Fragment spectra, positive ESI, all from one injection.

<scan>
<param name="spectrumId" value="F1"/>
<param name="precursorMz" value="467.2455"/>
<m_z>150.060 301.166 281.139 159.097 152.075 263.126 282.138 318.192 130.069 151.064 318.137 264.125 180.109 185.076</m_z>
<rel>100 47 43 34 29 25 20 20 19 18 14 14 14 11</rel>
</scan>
No confident formula. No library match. RT = 4.7 min

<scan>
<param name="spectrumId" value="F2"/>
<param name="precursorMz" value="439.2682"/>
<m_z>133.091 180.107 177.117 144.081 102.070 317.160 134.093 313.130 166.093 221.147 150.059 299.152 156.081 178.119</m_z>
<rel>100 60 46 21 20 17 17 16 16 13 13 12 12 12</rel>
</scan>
By mass alone: 156.081 C11H10N+, 144.081 C10H10N+. No confident formula. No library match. RT = 4.7 min

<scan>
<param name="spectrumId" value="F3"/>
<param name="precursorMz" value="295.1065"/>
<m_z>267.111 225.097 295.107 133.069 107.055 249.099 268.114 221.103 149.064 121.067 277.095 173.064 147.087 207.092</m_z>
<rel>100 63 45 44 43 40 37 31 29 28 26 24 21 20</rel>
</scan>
Neutral losses: H2O to 277.095, CO to 267.111. No confident formula. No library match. RT = 4.7 min

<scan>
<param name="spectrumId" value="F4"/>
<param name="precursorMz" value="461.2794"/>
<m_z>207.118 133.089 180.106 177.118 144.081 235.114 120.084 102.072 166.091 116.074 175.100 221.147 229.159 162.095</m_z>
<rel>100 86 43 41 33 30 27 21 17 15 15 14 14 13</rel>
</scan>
By mass alone: 144.081 C10H10N+. No confident formula. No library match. RT = 4.8 min

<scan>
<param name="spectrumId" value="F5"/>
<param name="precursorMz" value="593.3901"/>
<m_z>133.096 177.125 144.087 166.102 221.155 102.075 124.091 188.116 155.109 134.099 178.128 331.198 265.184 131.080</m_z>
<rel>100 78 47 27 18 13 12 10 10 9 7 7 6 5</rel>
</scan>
By mass alone: 133.096 C5H13N2O2+, 131.080 C5H11N2O2+. No confident formula. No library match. RT = 5.1 min

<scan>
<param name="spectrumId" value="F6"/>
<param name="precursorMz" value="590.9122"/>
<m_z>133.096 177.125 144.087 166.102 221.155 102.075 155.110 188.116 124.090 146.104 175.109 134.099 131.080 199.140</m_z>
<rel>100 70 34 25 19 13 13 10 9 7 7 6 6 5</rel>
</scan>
By mass alone: 133.096 C5H13N2O2+, 131.080 C5H11N2O2+. No confident formula. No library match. RT = 5.2 min

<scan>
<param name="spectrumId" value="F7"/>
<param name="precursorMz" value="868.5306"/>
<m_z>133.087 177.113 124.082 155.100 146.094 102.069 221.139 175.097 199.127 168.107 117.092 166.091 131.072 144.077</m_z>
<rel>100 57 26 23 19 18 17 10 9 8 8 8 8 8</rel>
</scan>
Ion formula probably C45H71N8O9+. The selected precursor is its M+1 isotope peak. Estimated probability 0.51. RT = 5.8 min

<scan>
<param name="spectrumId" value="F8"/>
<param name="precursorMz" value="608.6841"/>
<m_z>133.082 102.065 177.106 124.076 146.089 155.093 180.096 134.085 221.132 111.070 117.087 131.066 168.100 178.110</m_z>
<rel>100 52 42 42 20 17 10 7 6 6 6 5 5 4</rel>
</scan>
By mass alone: 124.076 C7H10NO+, 102.065 C3H8N3O+. No confident formula. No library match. RT = 5.8 min

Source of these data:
Listed for the study as a whole: Homo sapiens, Rattus norvegicus
Acquired on: maXis
Preparation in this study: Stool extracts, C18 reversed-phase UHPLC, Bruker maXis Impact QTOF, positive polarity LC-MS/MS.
Material: stool
Method: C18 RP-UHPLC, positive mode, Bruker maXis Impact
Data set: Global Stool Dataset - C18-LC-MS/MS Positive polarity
Keywords: Stool
